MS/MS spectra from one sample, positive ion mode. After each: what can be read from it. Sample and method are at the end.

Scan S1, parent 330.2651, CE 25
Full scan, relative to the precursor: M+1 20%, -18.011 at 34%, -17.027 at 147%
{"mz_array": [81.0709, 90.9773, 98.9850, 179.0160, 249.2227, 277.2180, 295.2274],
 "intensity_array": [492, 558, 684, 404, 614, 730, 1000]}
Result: Ion C18H36NO4+, likely [M+NH4]+ of C18H32O4; structure open. Eluted at 3.9 min.

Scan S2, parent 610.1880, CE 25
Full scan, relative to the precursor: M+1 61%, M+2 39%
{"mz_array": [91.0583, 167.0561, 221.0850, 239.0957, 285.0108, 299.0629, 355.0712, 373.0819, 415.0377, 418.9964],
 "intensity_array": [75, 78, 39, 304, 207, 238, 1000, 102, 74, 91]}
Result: Reads as siloxane background ion. (p = 0.95). Eluted at 4.0 min.

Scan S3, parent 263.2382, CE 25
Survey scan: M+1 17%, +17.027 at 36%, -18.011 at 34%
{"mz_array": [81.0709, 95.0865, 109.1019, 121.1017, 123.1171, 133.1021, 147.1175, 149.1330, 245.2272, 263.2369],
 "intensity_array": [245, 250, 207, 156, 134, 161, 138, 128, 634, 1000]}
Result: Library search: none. No formula scored well. Low-mass fragments fit 147.1175 C11H15+, 133.1021 C10H13+, 109.1019 C8H13+, 95.0865 C7H11+, 81.0709 C6H9+. Eluted at 4.0 min.

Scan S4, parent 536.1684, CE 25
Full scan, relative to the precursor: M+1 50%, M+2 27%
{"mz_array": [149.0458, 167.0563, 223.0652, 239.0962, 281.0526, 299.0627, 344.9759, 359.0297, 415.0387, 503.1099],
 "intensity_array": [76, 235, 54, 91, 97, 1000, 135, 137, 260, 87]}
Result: Reads as siloxane background ion. (p = 0.95). Eluted at 4.0 min.

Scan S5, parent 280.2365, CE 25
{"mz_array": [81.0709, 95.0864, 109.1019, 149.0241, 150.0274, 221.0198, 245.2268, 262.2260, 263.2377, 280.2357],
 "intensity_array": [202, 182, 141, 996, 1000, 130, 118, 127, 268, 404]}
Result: Ion formula C18H31O2+; adduct and structure open. The selected precursor is its M+1 isotope peak. The spectrum may be mixed. Eluted at 4.0 min.

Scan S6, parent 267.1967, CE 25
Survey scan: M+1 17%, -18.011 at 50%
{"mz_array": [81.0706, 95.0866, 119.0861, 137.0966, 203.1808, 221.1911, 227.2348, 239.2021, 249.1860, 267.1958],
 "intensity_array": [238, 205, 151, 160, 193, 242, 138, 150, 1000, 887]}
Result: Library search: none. No formula scored well. Neutral losses: H2O to 249.1860, CO to 239.2021, CH2O2 to 221.1911, CH2O2 + H2O to 203.1808. Low-mass fragments fit 119.0861 C9H11+, 95.0866 C7H11+, 81.0706 C6H9+. Eluted at 4.0 min.

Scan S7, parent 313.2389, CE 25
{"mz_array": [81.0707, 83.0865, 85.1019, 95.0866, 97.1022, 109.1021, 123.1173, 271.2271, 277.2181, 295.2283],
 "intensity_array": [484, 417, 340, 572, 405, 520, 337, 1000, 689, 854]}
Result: Ion formula C18H33O4+; adduct and structure open. (p = 0.95) The spectrum may be mixed. Eluted at 4.0 min.
Fragment ions: 295.2283: C18H31O3+ (H2O lost) | 277.2181: C18H29O2+ (2 H2O lost) | 123.1173: C9H15+ | 109.1021: C8H13+ | 97.1022: C7H13+ | 95.0866: C7H11+ | 85.1019: C6H13+ | 83.0865: C6H11+ | 81.0707: C6H9+

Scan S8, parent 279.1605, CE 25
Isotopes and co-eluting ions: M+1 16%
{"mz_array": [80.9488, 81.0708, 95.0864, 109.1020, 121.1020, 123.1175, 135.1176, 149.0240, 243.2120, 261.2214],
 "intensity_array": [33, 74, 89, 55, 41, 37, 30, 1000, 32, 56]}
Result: Ion C16H23O4+, likely [M+H]+ of C16H22O4; structure open. Class: Benzene and substituted derivatives. (p = 1.00). Eluted at 4.0 min.
Fragment ions: 149.0240: C8H5O3+ | 109.1020: C8H13+ | 95.0864: C7H11+ | 81.0708: C6H9+
Candidates for C16H22O4 [M+H]+, with the chance of each: Dibutyl phthalate, CCCCOC(=O)c1ccccc1C(=O)OCCCC 0.30 | Diisobutyl phthalate, CC(C)COC(=O)c1ccccc1C(=O)OCC(C)C 0.05 | Dibutyl terephthalate, CCCCOC(=O)c1ccc(C(=O)OCCCC)cc1 0.03 | something else 0.62

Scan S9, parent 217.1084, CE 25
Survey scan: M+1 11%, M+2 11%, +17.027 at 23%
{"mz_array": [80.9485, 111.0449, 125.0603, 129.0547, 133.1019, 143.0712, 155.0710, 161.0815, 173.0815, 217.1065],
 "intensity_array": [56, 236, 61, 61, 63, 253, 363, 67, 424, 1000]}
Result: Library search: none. No formula scored well. Low-mass fragments fit 143.0712 C7H11O3+, 111.0449 C6H7O2+. Eluted at 3.9 min.

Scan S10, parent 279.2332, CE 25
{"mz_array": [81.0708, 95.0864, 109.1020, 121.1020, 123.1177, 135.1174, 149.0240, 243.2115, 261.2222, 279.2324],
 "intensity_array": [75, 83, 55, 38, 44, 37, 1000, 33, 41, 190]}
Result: Ion formula C18H31O2+; adduct and structure open. Some main peaks are unassigned, so the spectrum may be mixed. The spectrum may be mixed. Eluted at 4.1 min.

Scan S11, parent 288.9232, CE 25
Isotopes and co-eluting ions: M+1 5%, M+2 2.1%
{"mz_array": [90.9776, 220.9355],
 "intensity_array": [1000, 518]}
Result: Reads as inorganic or metal-containing ion. (p = 0.65). Eluted at 4.0 min.

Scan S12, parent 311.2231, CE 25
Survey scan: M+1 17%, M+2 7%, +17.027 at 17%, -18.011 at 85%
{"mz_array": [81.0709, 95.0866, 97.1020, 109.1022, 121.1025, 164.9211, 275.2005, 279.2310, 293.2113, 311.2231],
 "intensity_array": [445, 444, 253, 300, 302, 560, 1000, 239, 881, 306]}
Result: Ion formula C18H31O4+; adduct and structure open. (p = 0.97). Eluted at 3.9 min.
Fragment ions: 311.2231: precursor | 109.1022: C8H13+ | 97.1020: C7H13+ | 95.0866: C7H11+ | 81.0709: C6H9+

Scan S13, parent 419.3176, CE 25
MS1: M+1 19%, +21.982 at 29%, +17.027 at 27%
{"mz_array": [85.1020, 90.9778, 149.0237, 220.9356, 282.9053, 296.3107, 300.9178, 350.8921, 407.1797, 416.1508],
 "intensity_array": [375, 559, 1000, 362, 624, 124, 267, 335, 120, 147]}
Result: Ion C26H43O4+, likely [M+H]+ of C26H42O4; structure open. Some main peaks are unassigned, so the spectrum may be mixed. Eluted at 4.0 min.

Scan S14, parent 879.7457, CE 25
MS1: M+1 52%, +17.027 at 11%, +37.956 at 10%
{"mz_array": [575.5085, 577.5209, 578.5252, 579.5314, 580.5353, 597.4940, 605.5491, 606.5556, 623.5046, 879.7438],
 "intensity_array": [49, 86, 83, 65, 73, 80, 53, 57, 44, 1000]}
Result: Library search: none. No formula scored well. Eluted at 4.0 min.

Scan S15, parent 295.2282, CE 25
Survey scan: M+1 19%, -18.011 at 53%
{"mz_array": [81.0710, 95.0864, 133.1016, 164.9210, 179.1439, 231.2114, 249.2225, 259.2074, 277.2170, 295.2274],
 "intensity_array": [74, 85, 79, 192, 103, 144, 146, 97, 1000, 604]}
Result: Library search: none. No formula scored well. Neutral losses: CH2O2 to 249.2225. Low-mass fragments fit 95.0864 C7H11+, 81.0710 C6H9+. Eluted at 4.0 min.

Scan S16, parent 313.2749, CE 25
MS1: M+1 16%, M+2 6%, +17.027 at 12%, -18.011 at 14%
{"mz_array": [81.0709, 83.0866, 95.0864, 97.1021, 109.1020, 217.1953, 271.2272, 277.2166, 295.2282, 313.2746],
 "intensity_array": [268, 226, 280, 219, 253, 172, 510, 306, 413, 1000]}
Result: Ion formula C19H37O3+; adduct and structure open. Possibly formed in the source. (p = 0.99). Eluted at 4.0 min.
Fragment ions: 313.2746: precursor | 109.1020: C8H13+ | 97.1021: C7H13+ | 95.0864: C7H11+ | 83.0866: C6H11+ | 81.0709: C6H9+

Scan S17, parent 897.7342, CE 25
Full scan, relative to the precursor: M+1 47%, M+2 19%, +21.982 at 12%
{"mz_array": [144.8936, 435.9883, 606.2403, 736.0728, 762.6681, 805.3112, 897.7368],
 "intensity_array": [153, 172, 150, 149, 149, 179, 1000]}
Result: Ion formula C55H102KO6+; adduct and structure open. Another ion of the same compound would help confirm this. Eluted at 4.0 min.

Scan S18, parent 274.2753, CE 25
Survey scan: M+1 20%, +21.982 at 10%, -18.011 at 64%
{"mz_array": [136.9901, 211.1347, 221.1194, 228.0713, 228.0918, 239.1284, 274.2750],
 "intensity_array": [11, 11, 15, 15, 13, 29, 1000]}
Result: Tentative composition C16H36NO2+. Eluted at 4.0 min.

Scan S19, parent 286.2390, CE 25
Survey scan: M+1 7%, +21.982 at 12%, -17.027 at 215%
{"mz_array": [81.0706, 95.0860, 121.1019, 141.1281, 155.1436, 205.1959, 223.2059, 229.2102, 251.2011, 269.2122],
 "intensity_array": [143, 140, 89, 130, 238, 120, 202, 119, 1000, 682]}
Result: Ion C16H32NO3+, likely [M+NH4]+ of C16H28O3; structure open. Eluted at 3.9 min.

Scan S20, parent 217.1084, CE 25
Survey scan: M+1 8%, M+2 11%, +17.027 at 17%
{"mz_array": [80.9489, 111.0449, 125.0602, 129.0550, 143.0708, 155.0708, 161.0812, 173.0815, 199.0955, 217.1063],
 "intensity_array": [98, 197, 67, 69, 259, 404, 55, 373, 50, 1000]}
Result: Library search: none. No formula scored well. Low-mass fragments fit 111.0449 C6H7O2+. Eluted at 4.1 min.

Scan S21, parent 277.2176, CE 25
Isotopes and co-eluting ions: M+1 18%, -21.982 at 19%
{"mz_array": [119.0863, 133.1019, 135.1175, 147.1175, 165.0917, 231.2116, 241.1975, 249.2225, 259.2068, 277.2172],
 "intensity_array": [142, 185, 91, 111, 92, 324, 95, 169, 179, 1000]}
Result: Ion formula C18H29O2+; adduct and structure open. (p = 1.00). Eluted at 3.9 min.
Fragment ions: 277.2172: precursor | 249.2225: C17H29O+ (CO lost) | 241.1975: C18H25+ (2 H2O lost) | 165.0917: C10H13O2+ | 147.1175: C11H15+ | 135.1175: C10H15+ | 133.1019: C10H13+ | 119.0863: C9H11+

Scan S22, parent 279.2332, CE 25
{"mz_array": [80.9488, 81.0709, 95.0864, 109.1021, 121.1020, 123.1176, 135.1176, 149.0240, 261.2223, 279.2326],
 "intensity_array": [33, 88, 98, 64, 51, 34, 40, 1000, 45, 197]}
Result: Ion formula C18H31O2+; adduct and structure open. Some main peaks are unassigned, so the spectrum may be mixed. The spectrum may be mixed. Eluted at 3.9 min.

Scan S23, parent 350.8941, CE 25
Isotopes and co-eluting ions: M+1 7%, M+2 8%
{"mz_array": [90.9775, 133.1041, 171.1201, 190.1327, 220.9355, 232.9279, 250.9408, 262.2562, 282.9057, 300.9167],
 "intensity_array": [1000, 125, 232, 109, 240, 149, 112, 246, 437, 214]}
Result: Reads as inorganic or metal-containing ion. (p = 0.80). Eluted at 4.0 min.

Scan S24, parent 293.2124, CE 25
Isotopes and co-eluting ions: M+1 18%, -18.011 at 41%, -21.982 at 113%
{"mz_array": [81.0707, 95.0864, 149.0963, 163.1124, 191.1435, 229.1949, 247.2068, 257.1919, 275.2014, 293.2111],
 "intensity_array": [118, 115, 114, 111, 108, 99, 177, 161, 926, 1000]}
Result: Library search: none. No formula scored well. Neutral losses: 2 H2O to 257.1919, CH2O2 to 247.2068. Low-mass fragments fit 95.0864 C7H11+, 81.0707 C6H9+. Eluted at 3.9 min.

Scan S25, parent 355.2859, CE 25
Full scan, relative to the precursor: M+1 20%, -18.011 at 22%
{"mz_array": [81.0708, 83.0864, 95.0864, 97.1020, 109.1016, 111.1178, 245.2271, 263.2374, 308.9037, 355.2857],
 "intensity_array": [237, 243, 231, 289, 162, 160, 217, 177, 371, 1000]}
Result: Ion formula C21H39O4+; adduct and structure open. This scan alone may not settle the call. (p = 0.98). Eluted at 4.0 min.
Fragment ions: 355.2857: precursor | 111.1178: C8H15+ | 109.1016: C8H13+ | 97.1020: C7H13+ | 95.0864: C7H11+ | 83.0864: C6H11+ | 81.0708: C6H9+

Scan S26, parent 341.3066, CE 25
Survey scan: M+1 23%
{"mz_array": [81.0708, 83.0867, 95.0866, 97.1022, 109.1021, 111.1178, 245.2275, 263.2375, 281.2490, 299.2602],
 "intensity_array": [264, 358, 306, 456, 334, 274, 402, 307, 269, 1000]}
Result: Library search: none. Candidate ion formulas, none certain: C21H41O3+ 0.85. Under C21H41O3+: fragment formulas: 299.2602 C18H35O3+, 281.2490 C18H33O2+, 245.2275 C18H29+, 111.1178 C8H15+, 109.1021 C8H13+, 97.1022 C7H13+, 95.0866 C7H11+, 83.0867 C6H11+, 81.0708 C6H9+. Neutral losses: C3H6 to 299.2602. Eluted at 4.0 min.

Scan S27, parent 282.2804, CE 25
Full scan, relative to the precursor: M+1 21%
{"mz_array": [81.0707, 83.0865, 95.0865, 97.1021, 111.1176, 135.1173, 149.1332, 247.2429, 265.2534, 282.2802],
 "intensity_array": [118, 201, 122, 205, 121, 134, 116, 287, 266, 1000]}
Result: Ion formula C18H36NO+; adduct and structure open. Class: Fatty Acyls. (p = 1.00). Eluted at 4.0 min.
Fragment ions: 282.2802: precursor | 149.1332: C11H17+ | 135.1173: C10H15+ | 111.1176: C8H15+ | 97.1021: C7H13+ | 95.0865: C7H11+ | 83.0865: C6H11+ | 81.0707: C6H9+

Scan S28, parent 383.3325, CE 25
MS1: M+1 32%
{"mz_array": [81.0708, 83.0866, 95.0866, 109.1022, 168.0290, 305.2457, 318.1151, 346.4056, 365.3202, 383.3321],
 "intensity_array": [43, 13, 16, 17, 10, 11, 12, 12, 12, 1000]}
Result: Tentative composition C27H43O+. (p = 0.85). Eluted at 3.9 min.
Fragment ions: 383.3321: precursor | 109.1022: C8H13+ | 95.0866: C7H11+ | 83.0866: C6H11+ | 81.0708: C6H9+
Candidates, with the chance of each: 3,5-cholestadien-7-one, CC(C)CCCC(C)C1CCC2C3C(=O)C=C4C=CCCC4(C)C3CCC12C as [M+H]+ 0.28 | CC(C)CCCC(C)C1CCC2C3C(C=O)=C4C=CCCC4(C)C3CCC12C as [M+H]+ 0.16 | CC(C)CCCC(C)C1CCC2C3CC=C4C(=O)C=CCC4(C)C3CCC12C as [M+H]+ 0.10 | CC(C)CCCC(C)C1CCC2C3CC(=O)C4=CC=CCC4(C)C3CCC12C as [M+H]+ 0.08 | 7-Oxocholesterol, CC(C)CCCC(C)C1CCC2C3C(=O)C=C4CC(O)CCC4(C)C3CCC12C as [M+H-H2O]+ 0.03 | something else 0.35

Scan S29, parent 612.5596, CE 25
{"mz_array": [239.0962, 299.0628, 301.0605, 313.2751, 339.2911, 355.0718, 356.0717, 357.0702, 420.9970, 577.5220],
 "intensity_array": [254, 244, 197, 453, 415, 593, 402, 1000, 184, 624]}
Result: Ion formula C37H74NO5+; adduct and structure open. Some main peaks are unassigned, so the spectrum may be mixed. The spectrum may be mixed. Eluted at 4.0 min.

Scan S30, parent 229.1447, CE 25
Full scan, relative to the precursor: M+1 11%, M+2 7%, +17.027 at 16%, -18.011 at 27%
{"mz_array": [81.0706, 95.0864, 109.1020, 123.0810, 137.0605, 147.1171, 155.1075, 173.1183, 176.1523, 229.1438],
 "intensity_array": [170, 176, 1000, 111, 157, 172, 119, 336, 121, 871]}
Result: Ion C12H21O4+, likely [M+H]+ of C12H20O4; structure open. (p = 0.74). Eluted at 4.0 min.
Fragment ions: 229.1438: precursor | 173.1183: C9H17O3+ (C3H4O lost) | 155.1075: C9H15O2+ (C3H6O2 lost) | 147.1171: C11H15+ (CH6O4 lost) | 123.0810: C8H11O+ | 109.1020: C8H13+ | 95.0864: C7H11+ | 81.0706: C6H9+

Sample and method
Source: Mus musculus
Acquired on: Thermo Q Exactive Plus Orbitrap
Sample metadata: treatment: high-fat diet; genotype: LBP overexpression knock-in (LBP KI/KI); time: 16 weeks; material: liver; method: positive mode, reversed phase C18; chromatography: Reversed phase; ACQUITY UPLC CSH C18 (100 x 2.1mm,1.7um)
Study: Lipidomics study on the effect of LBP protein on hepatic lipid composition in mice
